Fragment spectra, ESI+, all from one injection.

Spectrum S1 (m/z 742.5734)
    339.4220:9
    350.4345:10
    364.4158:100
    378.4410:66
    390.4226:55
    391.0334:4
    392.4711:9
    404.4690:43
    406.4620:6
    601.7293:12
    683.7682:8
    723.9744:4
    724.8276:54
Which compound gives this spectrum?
Tentative composition C42H81NO7P+. Some main peaks are unassigned, so the spectrum may be mixed. RT = 3628 s

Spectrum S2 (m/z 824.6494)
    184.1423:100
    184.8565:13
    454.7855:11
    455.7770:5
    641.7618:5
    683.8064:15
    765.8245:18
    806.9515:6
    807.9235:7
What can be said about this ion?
Tentative composition C48H91NO7P+. A better scan would help confirm this. Some main peaks are unassigned, so the spectrum may be mixed. RT = 3631 s

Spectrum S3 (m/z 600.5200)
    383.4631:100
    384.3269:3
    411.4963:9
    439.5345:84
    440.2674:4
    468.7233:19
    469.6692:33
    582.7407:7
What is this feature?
Composition C35H70NO6+; not identified further. A better scan would help confirm this. Some main peaks are unassigned, so the spectrum may be mixed. RT = 3636 s

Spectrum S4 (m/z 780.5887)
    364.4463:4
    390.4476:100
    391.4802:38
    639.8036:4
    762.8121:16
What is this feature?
Tentative composition C45H83NO7P+. Some main peaks are unassigned, so the spectrum may be mixed. RT = 3641 s

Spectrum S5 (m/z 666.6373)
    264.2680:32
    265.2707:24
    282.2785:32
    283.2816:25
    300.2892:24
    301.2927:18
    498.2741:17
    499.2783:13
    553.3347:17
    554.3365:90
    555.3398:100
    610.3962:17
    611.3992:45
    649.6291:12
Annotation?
Composition C42H84NO4+; not identified further. Some main peaks are unassigned, so the spectrum may be mixed. RT = 3648 s

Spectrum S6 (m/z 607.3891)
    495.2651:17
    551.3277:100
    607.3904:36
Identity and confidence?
Neutral losses: C4H8 to 551.3277. Likely formula C38H55O4P ([M+H]+, ion C38H56O4P+). A better scan would help confirm this. RT = 3653 s.
Candidates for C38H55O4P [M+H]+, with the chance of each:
  CC(C)(C)c1ccc(OP(=O)(Oc2ccc(C(C)(C)C)cc2C(C)(C)C)Oc2ccc(C(C)(C)C)cc2C(C)(C)C)cc1 (in silico): 11%
  (2-tert-butylphenyl) bis(2,4-ditert-butylphenyl) phosphate, CC(C)(C)c1ccc(OP(=O)(Oc2ccccc2C(C)(C)C)Oc2ccc(C(C)(C)C)cc2C(C)(C)C)c(C(C)(C)C)c1: 5%
  not listed: 84%

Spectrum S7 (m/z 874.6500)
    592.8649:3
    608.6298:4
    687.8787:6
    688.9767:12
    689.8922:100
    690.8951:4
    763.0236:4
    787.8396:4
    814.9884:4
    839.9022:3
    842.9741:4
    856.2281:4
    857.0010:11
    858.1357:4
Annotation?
Tentative composition C48H93NO10P+. A better scan would help confirm this. Some main peaks are unassigned, so the spectrum may be mixed. RT = 3654 s

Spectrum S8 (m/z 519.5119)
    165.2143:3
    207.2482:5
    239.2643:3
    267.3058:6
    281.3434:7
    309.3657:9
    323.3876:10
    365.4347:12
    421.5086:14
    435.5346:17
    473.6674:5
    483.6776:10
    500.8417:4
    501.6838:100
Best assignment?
Tentative composition C35H67O2+. A better scan would help confirm this. Some main peaks are unassigned, so the spectrum may be mixed. RT = 3663 s

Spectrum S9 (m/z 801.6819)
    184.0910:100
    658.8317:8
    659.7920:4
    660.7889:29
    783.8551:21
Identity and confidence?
Tentative composition C46H94N2O6P+. A better scan would help confirm this. Some main peaks are unassigned, so the spectrum may be mixed. RT = 3664 s

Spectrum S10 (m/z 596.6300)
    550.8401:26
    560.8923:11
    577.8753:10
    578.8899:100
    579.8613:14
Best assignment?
Likely inorganic or metal-containing ion. A better scan would help confirm this. RT = 3666 s

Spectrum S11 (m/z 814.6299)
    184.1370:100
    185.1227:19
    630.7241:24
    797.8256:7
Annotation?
Tentative composition C46H89NO8P+. RT = 3666 s

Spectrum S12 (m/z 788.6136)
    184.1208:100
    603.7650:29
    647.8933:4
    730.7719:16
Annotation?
Tentative composition C44H87NO8P+. A better scan would help confirm this. Some main peaks are unassigned, so the spectrum may be mixed. RT = 3668 s

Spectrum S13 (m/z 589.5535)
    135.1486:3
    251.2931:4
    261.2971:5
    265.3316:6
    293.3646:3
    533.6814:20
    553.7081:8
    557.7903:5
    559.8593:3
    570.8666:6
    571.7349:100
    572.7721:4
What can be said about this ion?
Composition C39H73O3+; not identified further. A better scan would help confirm this. Some main peaks are unassigned, so the spectrum may be mixed. RT = 3669 s

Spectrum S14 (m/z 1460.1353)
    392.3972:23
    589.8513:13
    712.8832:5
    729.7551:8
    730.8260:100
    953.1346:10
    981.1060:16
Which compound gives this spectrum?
Tentative composition C82H161N2O14P2+. This ion alone may not settle the call. Some main peaks are unassigned, so the spectrum may be mixed. RT = 3670 s

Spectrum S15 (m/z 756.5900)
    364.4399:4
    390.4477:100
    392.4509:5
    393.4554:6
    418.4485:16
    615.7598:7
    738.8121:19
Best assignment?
Composition C43H83NO7P+; not identified further. A better scan would help confirm this. Some main peaks are unassigned, so the spectrum may be mixed. RT = 3671 s

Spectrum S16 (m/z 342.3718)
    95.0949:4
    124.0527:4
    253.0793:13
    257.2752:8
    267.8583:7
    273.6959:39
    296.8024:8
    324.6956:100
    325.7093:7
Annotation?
Composition C22H48NO+; not identified further. A better scan would help confirm this. Some main peaks are unassigned, so the spectrum may be mixed. RT = 3671 s

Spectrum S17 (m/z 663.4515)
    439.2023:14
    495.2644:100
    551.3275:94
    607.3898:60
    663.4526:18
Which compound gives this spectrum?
Neutral losses: C4H8 to 607.3898. Assigned ions: 551.3275 C34H48O4P+, 495.2644 C30H40O4P+. Likely Tris(2,4-di-tert-butylphenyl)phosphate, CC(C)(C)c1ccc(OP(=O)(Oc2ccc(C(C)(C)C)cc2C(C)(C)C)Oc2ccc(C(C)(C)C)cc2C(C)(C)C)c(C(C)(C)C)c1 (C42H63O4P, [M+H]+). Class: Organic phosphoric acids and derivatives. RT = 3674 s.
Candidates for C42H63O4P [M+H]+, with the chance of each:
  Tris(2,4-di-tert-butylphenyl)phosphate, CC(C)(C)c1ccc(OP(=O)(Oc2ccc(C(C)(C)C)cc2C(C)(C)C)Oc2ccc(C(C)(C)C)cc2C(C)(C)C)c(C(C)(C)C)c1: 80%
  tris(3,5-ditert-butylphenyl) phosphate, CC(C)(C)c1cc(OP(=O)(Oc2cc(C(C)(C)C)cc(C(C)(C)C)c2)Oc2cc(C(C)(C)C)cc(C(C)(C)C)c2)cc(C(C)(C)C)c1: 4%
  not listed: 16%

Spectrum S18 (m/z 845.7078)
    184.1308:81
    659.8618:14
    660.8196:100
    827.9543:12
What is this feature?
Tentative composition C48H98N2O7P+. A better scan would help confirm this. Some main peaks are unassigned, so the spectrum may be mixed. RT = 3677 s

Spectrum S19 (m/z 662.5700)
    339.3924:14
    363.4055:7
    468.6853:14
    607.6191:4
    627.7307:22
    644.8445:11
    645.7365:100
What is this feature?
Composition C41H76NO5+; not identified further. A better scan would help confirm this. Some main peaks are unassigned, so the spectrum may be mixed. RT = 3687 s

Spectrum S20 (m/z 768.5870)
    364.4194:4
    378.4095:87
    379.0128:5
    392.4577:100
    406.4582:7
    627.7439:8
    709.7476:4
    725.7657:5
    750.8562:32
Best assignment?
Tentative composition C44H83NO7P+. Some main peaks are unassigned, so the spectrum may be mixed. RT = 3690 s

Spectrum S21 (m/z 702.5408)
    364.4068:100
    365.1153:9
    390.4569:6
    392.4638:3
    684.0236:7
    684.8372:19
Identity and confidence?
Composition C39H77NO7P+; not identified further. A better scan would help confirm this. RT = 3694 s

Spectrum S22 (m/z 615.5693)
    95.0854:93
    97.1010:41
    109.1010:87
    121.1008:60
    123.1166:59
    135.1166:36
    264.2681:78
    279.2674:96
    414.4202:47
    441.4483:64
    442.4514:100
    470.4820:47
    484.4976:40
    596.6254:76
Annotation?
Peaks explained: 279.2674 C19H35O+, 95.0854 C7H11+. Tentative composition C41H75O3+. RT = 3694 s.
Candidates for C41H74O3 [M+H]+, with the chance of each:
  CCCCCC=CCC=CCCCCCCCCC1(CCCCCCCCC=CCC=CCCCCC)OCC(CCO)O1: 38%
  not listed: 62%

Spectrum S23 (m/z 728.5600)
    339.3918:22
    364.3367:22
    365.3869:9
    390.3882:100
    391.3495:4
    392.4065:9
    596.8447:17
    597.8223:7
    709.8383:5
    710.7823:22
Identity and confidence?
Composition C41H79NO7P+; not identified further. A better scan would help confirm this. RT = 3695 s

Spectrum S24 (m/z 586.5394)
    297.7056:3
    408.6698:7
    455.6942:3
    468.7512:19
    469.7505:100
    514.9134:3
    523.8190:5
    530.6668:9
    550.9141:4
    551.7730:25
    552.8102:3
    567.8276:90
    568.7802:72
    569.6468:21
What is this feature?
Tentative composition C35H72NO5+. A better scan would help confirm this. Some main peaks are unassigned, so the spectrum may be mixed. RT = 3697 s

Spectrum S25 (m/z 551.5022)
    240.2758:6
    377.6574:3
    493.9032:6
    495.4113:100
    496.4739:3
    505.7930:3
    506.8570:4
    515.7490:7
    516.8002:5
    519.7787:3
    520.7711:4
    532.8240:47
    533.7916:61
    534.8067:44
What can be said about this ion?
Composition C35H67O4+; not identified further. A better scan would help confirm this. RT = 3698 s

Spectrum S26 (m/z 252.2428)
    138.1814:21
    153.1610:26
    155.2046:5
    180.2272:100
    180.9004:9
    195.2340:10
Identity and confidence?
Composition C15H30N3+; not identified further. A better scan would help confirm this. Some main peaks are unassigned, so the spectrum may be mixed. RT = 3699 s

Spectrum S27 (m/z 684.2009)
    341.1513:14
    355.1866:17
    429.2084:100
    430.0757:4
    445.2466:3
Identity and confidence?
Likely siloxane background ion. A better scan would help confirm this. RT = 3700 s

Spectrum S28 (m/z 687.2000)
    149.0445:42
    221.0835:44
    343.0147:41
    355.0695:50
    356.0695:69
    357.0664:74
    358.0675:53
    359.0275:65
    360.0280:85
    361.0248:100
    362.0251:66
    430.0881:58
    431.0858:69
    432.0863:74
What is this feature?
Likely siloxane background ion. A better scan would help confirm this. RT = 3700 s

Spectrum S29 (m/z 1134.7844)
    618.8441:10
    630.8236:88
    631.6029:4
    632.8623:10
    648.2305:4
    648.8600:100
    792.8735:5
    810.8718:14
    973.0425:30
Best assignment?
Composition C60H112NO18+; not identified further. A better scan would help confirm this. Some main peaks are unassigned, so the spectrum may be mixed. RT = 3701 s

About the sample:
Organism: Homo sapiens
MS platform: LTQ Orbitrap Velos
Study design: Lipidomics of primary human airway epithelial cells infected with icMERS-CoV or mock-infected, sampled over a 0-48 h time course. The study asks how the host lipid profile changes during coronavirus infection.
Treatment: icMERS-CoV infection
Method: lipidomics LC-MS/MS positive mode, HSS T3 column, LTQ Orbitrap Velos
Time: 48 h
Material: primary human airway epithelial cells
Project: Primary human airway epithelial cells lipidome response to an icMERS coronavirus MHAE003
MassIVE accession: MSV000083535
